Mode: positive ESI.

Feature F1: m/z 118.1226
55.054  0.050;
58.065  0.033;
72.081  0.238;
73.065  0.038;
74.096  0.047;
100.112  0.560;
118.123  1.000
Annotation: Likely N,N-Diethylethanolamine, CCN(CC)CCO (C6H15NO, [M+H]+). Retention time: 9.4 min.
Peaks: 55.054: C4H7+ (loss of C2H9NO); 58.065: C3H8N+ (loss of C3H8O); 72.081: C4H10N+ (loss of C2H6O); 73.065: C4H9O+ (loss of C2H7N); 74.096: C4H12N+ (loss of C2H4O); 100.112: C6H14N+ (loss of H2O); 118.123: precursor
Structure candidates for C6H15NO [M+H]+, most likely first: N,N-Diethylethanolamine, CCN(CC)CCO 88%; other 12%

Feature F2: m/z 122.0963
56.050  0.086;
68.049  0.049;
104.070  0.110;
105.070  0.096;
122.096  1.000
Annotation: C8H12N+; most likely C8H11N as [M+H]+. No structure assigned. Retention time: 9.4 min.
Peaks: 56.050: C3H6N+ (loss of C5H6); 68.049: C4H6N+ (loss of C4H6); 105.070: C8H9+ (loss of NH3); 122.096: precursor
Structure candidates for C8H11N [M+H]+, most likely first: tricyclo[3.2.1.02,4]oct-6-en-3-amine, NC1C2C3C=CC(C3)C12 22%; bicyclo[5.1.0]octa-2,4-dien-1-amine, NC12C=CC=CCC1C2 9%; 6-methylcyclohepta-1,3,5-trien-1-amine, CC1=CC=CC=C(N)C1 6%; Phenethylamine, NCCc1ccccc1 6%; Phenylethylamine, CC(N)c1ccccc1 4%; other 53%

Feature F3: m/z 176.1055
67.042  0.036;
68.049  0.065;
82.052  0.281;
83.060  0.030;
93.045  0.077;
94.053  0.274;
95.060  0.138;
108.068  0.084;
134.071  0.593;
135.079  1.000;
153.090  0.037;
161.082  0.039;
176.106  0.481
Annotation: Low-mass fragments fit 134.071 C7H8N3+, 68.049 C4H6N+. No confident formula. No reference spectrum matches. Retention time: 9.4 min.

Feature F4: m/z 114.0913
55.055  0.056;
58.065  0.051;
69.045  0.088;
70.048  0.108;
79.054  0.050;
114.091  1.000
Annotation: C6H12NO+; most likely C6H11NO as [M+H]+. No structure assigned. Retention time: 9.4 min.

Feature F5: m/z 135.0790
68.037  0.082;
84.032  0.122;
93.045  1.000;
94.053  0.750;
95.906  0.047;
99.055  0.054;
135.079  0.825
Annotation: Low-mass fragments fit 93.045 C5H5N2+. No confident formula. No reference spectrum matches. Retention time: 9.4 min.

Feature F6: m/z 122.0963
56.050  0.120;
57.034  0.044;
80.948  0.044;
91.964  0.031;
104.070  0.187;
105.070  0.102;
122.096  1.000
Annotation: Ion formula C8H12N+; adduct and structure open. Retention time: 9.5 min.

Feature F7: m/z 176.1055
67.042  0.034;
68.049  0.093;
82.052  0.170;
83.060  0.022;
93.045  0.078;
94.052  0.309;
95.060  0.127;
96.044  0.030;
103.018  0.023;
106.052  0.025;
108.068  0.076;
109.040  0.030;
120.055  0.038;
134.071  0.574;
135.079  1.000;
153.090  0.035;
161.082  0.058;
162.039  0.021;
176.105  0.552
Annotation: Low-mass fragments fit 161.082 C8H9N4+, 134.071 C7H8N3+, 68.049 C4H6N+. No confident formula. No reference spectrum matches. Retention time: 9.5 min.

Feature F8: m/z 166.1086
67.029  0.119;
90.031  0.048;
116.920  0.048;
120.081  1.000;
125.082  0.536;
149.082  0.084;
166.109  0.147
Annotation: Ion formula C7H12N5+; adduct and structure open. This scan alone may not settle the call. Much of the strong signal is not assigned to this ion. Retention time: 9.5 min.

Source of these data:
Species: Mus musculus
MS platform: Q Exactive
Material: cecum
Extract: 70% methanol
Title: BAAT knockout mouse metabolome
